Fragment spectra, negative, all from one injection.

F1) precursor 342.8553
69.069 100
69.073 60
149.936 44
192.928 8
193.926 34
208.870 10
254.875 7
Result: Likely inorganic or metal-containing ion. Elutes at 2.8 min. Energy setting: 21.5.

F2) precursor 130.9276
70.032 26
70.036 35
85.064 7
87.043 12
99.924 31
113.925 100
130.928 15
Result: Likely inorganic or metal-containing ion. Elutes at 2.8 min. Energy setting: 21.5.

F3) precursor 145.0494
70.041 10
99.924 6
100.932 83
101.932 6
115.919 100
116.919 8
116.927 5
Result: Likely inorganic or metal-containing ion. The spectrum may be mixed. Elutes at 2.8 min. Energy setting: 21.5.

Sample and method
Organism: Solanum lycopersicum
MS platform: Thermo Q Exactive Plus Orbitrap
Preparation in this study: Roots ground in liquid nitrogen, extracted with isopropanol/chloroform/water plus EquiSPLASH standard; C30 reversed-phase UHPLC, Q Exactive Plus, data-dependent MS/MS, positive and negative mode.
Material: roots
Treatment: hypoxia (48 h waterlogging)
Method: C30 reversed phase, negative mode
Extract: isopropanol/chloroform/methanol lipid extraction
Strain: Moneymaker
Data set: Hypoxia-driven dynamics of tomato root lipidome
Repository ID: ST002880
